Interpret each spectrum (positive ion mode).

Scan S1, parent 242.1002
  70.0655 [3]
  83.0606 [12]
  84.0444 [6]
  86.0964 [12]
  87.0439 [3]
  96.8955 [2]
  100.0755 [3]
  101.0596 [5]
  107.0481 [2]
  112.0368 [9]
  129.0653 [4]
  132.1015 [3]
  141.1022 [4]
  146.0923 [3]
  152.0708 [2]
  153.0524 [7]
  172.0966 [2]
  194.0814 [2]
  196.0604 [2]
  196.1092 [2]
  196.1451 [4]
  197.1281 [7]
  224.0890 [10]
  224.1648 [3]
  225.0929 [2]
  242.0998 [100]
[M+Na]+ of C9H17NO5; best candidate, uncertain: pantothenic acid, CC(C)(CO)C(O)C(=O)NCCC(=O)O. Retention 0.5 min.
Annotated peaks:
  70.0655: C4H8N+
  84.0444: C4H6NO+
  86.0964: C5H12N+
  87.0439: C4H7O2+
  100.0755: C5H10NO+
  101.0596: C5H9O2+
  112.0368: C3H7NNaO2+
  132.1015: C6H14NO2+
  152.0708: C8H10NO2+
  153.0524: C6H10NaO3+
  172.0966: C8H14NO3+
  224.0890: C9H15NNaO4+
  242.0998: precursor
Chance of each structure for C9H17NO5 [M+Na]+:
  pantothenic acid, CC(C)(CO)C(O)C(=O)NCCC(=O)O, p=57%
  not listed, p=43%

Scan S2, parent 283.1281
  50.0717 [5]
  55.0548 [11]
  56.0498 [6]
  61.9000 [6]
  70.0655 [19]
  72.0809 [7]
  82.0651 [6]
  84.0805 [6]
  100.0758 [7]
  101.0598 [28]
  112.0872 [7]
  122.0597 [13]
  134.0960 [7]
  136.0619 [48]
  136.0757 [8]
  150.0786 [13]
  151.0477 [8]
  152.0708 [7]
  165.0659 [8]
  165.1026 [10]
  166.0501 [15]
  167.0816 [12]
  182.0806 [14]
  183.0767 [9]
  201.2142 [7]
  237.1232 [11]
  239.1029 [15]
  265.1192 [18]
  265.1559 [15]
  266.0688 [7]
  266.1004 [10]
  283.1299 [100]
Tentative composition C13H19N2O5+. This scan alone may not settle the call. Retention 0.5 min.
Annotated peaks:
  55.0548: C4H7+
  56.0498: C3H6N+
  70.0655: C4H8N+
  72.0809: C4H10N+
  82.0651: C5H8N+
  84.0805: C5H10N+
  100.0758: C5H10NO+
  101.0598: C5H9O2+
  122.0597: C7H8NO+
  134.0960: C9H12N+
  136.0757: C8H10NO+
  150.0786: C8H10N2O+•
  152.0708: C8H10NO2+
  165.0659: C8H9N2O2+
  165.1026: C9H13N2O+
  166.0501: C8H8NO3+
  167.0816: C8H11N2O2+
  182.0806: C9H12NO3+
  183.0767: C8H11N2O3+
  237.1232: C12H17N2O3+
  239.1029: C11H15N2O4+
  265.1192: C13H17N2O4+
  283.1299: precursor

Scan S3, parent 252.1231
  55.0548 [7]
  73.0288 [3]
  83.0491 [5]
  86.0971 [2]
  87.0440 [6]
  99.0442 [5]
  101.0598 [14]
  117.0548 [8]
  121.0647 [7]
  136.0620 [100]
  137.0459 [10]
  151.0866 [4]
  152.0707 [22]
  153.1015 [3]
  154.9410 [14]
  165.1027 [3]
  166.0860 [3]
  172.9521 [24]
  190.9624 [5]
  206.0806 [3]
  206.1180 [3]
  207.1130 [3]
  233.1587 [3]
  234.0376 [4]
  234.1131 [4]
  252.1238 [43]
Tentative composition C13H18NO4+. This scan alone may not settle the call. Some main peaks are unassigned, so the spectrum may be mixed. Retention 0.5 min.

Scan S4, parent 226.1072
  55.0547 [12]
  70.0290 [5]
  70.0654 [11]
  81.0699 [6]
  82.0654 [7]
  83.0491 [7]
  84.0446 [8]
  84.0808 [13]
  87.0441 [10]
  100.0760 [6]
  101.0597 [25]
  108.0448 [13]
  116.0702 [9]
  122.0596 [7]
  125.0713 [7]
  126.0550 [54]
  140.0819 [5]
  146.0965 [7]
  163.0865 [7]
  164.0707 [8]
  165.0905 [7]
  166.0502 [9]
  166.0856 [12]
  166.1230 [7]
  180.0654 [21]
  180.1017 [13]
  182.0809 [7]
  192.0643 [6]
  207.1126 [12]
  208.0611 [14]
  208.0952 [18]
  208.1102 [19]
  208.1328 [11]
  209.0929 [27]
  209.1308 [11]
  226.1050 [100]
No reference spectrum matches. No formula scored well. Mass differences fit CH2O2 to 180.1017, C2H6O to 180.0654, C2H4O2 to 166.0856. Low-mass fragments fit 166.1230 C10H16NO+, 146.0965 C10H12N+, 126.0550 C6H8NO2+, 116.0702 C5H10NO2+, 108.0448 C6H6NO+, 101.0597 C5H9O2+, 100.0760 C5H10NO+, 87.0441 C4H7O2+, 84.0808 C5H10N+, 84.0446 C4H6NO+, 83.0491 C5H7O+, 82.0654 C5H8N+, 81.0699 C6H9+, 70.0654 C4H8N+, 70.0290 C3H4NO+, 55.0547 C4H7+. Possible markers: 84.0808 (lysine or pipecolate immonium), 70.0654 (proline immonium). Retention 0.5 min.

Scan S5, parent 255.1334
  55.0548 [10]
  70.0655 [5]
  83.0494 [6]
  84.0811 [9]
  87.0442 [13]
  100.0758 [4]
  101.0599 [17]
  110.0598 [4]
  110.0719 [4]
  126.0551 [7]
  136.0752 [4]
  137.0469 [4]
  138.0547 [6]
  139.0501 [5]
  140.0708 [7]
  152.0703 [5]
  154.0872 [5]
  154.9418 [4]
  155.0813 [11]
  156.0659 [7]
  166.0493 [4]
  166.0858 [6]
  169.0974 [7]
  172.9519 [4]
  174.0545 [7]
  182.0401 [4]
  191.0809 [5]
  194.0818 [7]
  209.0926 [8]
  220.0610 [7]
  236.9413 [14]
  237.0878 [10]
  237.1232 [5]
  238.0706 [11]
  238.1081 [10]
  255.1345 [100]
Ion formula C12H19N2O4+; adduct and structure open. This scan alone may not settle the call. Retention 0.4 min.
Annotated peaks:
  55.0548: C4H7+
  70.0655: C4H8N+
  83.0494: C5H7O+
  84.0811: C5H10N+
  87.0442: C4H7O2+
  100.0758: C5H10NO+
  101.0599: C5H9O2+
  110.0598: C6H8NO+
  126.0551: C6H8NO2+
  136.0752: C8H10NO+
  137.0469: C7H7NO2+•
  138.0547: C7H8NO2+
  139.0501: C6H7N2O2+
  140.0708: C7H10NO2+
  152.0703: C8H10NO2+
  154.0872: C8H12NO2+
  155.0813: C7H11N2O2+
  156.0659: C7H10NO3+
  166.0493: C8H8NO3+
  166.0858: C9H12NO2+
  169.0974: C8H13N2O2+
  174.0545: C10H8NO2+
  191.0809: C10H11N2O2+
  194.0818: C10H12NO3+
  209.0926: C10H13N2O3+
  237.1232: C12H17N2O3+
  238.1081: C12H16NO4+
  255.1345: precursor

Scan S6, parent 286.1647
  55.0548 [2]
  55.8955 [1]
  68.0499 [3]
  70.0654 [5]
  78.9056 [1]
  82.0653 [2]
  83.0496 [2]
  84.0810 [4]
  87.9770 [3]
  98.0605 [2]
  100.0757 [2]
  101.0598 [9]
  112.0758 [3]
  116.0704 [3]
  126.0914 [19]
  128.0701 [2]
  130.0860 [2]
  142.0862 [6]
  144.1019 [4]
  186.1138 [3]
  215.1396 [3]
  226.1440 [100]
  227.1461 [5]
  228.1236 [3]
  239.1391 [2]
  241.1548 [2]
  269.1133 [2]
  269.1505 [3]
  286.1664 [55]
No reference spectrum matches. Candidate ion formulas, none certain: C14H24NO5+ (score 0.74, explains 75%). If C14H24NO5+: main product ions: 226.1440 C12H20NO3+, 142.0862 C7H12NO2+, 126.0914 C7H12NO+, 101.0598 C5H9O2+, 70.0654 C4H8N+. Mass differences fit C2H4O2 to 226.1440. Retention 0.5 min.

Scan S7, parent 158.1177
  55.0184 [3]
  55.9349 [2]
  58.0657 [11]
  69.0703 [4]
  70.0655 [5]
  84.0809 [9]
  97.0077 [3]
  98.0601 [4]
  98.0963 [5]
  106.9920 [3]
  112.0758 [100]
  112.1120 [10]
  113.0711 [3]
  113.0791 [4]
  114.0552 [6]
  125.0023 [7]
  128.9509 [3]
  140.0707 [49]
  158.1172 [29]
Likely formula C8H15NO2 ([M+H]+, ion C8H16NO2+). Retention 0.4 min.
Annotated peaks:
  58.0657: C3H8N+
  69.0703: C5H9+
  70.0655: C4H8N+
  84.0809: C5H10N+
  98.0963: C6H12N+
  112.0758: C6H10NO+
  112.1120: C7H14N+
  114.0552: C5H8NO2+
  158.1172: precursor

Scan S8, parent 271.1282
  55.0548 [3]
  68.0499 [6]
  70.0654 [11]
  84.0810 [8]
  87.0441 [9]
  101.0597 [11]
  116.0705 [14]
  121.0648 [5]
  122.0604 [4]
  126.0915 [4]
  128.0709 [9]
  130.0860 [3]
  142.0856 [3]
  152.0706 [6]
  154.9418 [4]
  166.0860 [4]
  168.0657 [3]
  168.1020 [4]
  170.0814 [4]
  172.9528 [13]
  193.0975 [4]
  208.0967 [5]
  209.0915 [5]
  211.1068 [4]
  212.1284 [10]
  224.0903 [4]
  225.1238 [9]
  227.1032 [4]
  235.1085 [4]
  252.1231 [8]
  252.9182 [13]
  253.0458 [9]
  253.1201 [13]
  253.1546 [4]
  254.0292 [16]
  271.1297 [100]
Likely formula C12H18N2O5 ([M+H]+, ion C12H19N2O5+). Class: Carboxylic acids and derivatives. This scan alone may not settle the call. Retention 0.4 min.
Annotated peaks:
  55.0548: C4H7+
  68.0499: C4H6N+
  70.0654: C4H8N+
  84.0810: C5H10N+
  87.0441: C4H7O2+
  101.0597: C5H9O2+
  116.0705: C5H10NO2+
  121.0648: C8H9O+
  122.0604: C7H8NO+
  126.0915: C7H12NO+
  128.0709: C6H10NO2+
  130.0860: C6H12NO2+
  142.0856: C7H12NO2+
  152.0706: C8H10NO2+
  166.0860: C9H12NO2+
  168.0657: C8H10NO3+
  168.1020: C9H14NO2+
  170.0814: C8H12NO3+
  193.0975: C10H13N2O2+
  208.0967: C11H14NO3+
  209.0915: C10H13N2O3+
  211.1068: C10H15N2O3+
  212.1284: C11H18NO3+
  225.1238: C11H17N2O3+
  227.1032: C10H15N2O4+
  235.1085: C12H15N2O3+
  271.1297: precursor

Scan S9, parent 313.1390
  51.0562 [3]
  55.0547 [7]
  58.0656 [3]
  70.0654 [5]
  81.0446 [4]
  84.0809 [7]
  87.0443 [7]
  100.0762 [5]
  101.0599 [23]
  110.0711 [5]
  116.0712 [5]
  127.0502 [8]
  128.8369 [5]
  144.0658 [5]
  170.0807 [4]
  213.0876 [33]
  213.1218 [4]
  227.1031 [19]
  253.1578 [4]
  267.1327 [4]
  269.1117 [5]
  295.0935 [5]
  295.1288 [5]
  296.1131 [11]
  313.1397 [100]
Tentative composition C14H21N2O6+. This scan alone may not settle the call. Retention 0.5 min.
Annotated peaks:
  55.0547: C4H7+
  58.0656: C3H8N+
  70.0654: C4H8N+
  81.0446: C4H5N2+
  84.0809: C5H10N+
  87.0443: C4H7O2+
  100.0762: C5H10NO+
  101.0599: C5H9O2+
  116.0712: C5H10NO2+
  127.0502: C5H7N2O2+
  144.0658: C6H10NO3+
  170.0807: C8H12NO3+
  213.0876: C9H13N2O4+
  227.1031: C10H15N2O4+
  295.1288: C14H19N2O5+
  296.1131: C14H18NO6+
  313.1397: precursor
Chance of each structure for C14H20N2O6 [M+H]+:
  CC(C)(C)OC(=O)N1CCCC1C(=O)ON1C(=O)CCC1=O, p=12%
  not listed, p=88%

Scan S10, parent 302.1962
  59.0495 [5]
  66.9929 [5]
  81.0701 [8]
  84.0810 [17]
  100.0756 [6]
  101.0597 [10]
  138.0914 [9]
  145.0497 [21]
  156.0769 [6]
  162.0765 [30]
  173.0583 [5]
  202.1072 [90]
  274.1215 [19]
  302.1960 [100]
Likely formula C15H27NO5 ([M+H]+, ion C15H28NO5+). Retention 0.5 min.
Annotated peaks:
  59.0495: C3H7O+
  81.0701: C6H9+
  84.0810: C5H10N+
  100.0756: C5H10NO+
  101.0597: C5H9O2+
  138.0914: C8H12NO+
  145.0497: C6H9O4+
  162.0765: C6H12NO4+
  202.1072: C9H16NO4+
  302.1960: precursor

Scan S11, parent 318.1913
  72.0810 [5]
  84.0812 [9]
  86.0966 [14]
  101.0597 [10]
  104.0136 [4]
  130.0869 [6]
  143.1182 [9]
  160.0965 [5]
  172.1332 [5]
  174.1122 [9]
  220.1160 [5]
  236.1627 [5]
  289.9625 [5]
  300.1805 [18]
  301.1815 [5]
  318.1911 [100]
Tentative composition C15H28NO6+. This scan alone may not settle the call. Retention 0.5 min.
Annotated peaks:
  72.0810: C4H10N+
  84.0812: C5H10N+
  86.0966: C5H12N+
  101.0597: C5H9O2+
  130.0869: C6H12NO2+
  160.0965: C7H14NO3+
  172.1332: C9H18NO2+
  174.1122: C8H16NO3+
  300.1805: C15H26NO5+
  318.1911: precursor
Chance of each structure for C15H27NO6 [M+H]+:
  CC(C)C(O)(C(=O)OCC1CC[N+]2([O-])CCC(O)C12)C(C)O, p=17%
  CC(C)C(O)(C(=O)OC1CC[N+]2([O-])CCC(CO)C12)C(C)O, p=11%
  not listed, p=72%

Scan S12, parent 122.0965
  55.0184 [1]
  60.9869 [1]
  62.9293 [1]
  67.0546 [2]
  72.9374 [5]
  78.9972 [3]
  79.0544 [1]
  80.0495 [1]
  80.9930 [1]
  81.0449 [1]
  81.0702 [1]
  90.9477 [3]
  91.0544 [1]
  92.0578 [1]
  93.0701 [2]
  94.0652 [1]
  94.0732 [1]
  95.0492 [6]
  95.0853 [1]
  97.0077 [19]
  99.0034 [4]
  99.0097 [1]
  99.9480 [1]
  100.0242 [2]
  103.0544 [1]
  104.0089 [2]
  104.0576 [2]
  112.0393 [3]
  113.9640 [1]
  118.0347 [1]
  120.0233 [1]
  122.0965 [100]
Tentative composition C8H12N+. This scan alone may not settle the call. Retention 0.5 min.

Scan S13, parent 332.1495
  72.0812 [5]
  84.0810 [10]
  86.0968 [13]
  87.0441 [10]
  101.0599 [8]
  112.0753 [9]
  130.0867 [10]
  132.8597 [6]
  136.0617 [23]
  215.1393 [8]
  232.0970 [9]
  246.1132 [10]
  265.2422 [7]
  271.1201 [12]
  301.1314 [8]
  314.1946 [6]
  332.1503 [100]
Tentative composition C18H22NO5+. This scan alone may not settle the call. Retention 0.5 min.
Annotated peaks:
  72.0812: C4H10N+
  84.0810: C5H10N+
  86.0968: C5H12N+
  87.0441: C4H7O2+
  101.0599: C5H9O2+
  112.0753: C6H10NO+
  130.0867: C6H12NO2+
  232.0970: C13H14NO3+
  246.1132: C14H16NO3+
  271.1201: C16H17NO3+•
  301.1314: C17H19NO4+•
  332.1503: precursor

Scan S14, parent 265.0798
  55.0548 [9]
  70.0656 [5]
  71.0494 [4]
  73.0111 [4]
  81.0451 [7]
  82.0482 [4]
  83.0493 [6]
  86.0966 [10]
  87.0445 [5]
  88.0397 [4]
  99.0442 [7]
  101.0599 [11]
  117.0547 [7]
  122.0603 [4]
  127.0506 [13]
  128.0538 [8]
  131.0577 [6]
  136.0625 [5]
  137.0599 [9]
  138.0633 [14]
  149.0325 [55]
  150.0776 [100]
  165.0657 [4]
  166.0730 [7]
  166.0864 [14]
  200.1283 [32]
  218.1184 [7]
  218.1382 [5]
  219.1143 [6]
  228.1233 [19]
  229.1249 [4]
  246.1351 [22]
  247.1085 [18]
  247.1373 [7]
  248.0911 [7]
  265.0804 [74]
Ion formula C10H14N2NaO5+; adduct and structure open. Retention 0.5 min.

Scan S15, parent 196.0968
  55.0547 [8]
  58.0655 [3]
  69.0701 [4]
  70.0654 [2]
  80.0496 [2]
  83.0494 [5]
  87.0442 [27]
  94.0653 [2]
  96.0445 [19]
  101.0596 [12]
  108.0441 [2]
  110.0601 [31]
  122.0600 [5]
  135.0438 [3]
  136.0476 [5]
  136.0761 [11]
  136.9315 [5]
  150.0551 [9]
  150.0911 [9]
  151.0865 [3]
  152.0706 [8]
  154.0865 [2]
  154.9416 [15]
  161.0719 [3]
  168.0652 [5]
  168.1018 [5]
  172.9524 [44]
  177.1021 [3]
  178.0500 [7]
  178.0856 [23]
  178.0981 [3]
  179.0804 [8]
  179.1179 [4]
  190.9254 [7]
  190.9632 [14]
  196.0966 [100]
Ion formula C10H14NO3+; adduct and structure open. Retention 0.4 min.
Annotated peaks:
  55.0547: C4H7+
  58.0655: C3H8N+
  69.0701: C5H9+
  70.0654: C4H8N+
  80.0496: C5H6N+
  83.0494: C5H7O+
  87.0442: C4H7O2+
  94.0653: C6H8N+
  96.0445: C5H6NO+
  101.0596: C5H9O2+
  108.0441: C6H6NO+
  110.0601: C6H8NO+
  122.0600: C7H8NO+
  135.0438: C8H7O2+
  136.0761: C8H10NO+
  150.0551: C8H8NO2+
  150.0911: C9H12NO+
  152.0706: C8H10NO2+
  154.0865: C8H12NO2+
  168.0652: C8H10NO3+
  168.1018: C9H14NO2+
  178.0856: C10H12NO2+
  196.0966: precursor

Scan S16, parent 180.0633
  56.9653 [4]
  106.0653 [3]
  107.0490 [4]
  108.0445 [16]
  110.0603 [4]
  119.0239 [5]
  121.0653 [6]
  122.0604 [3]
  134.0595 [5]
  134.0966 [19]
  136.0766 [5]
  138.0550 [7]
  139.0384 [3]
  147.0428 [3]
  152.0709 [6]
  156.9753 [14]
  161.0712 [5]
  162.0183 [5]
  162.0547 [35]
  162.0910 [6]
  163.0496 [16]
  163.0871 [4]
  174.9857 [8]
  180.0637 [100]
Ion formula C7H11NNaO3+; adduct and structure open. This ion alone may not settle the call. Retention 0.5 min.

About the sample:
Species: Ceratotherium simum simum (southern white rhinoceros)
Mass spectrometer: Q Exactive
Study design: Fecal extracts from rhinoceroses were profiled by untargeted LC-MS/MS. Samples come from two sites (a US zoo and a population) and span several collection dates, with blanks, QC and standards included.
Sample: extract: methanol-water (1:1); health: healthy; sex: female; method: C18 reverse phase, positive ESI, Q Exactive; latitude and longitude as deposited: 32.88 N, 117.23 W; material: feces; setting: zoo
Data set: SD Zoo - Rhino fecal samples 2019
Accession: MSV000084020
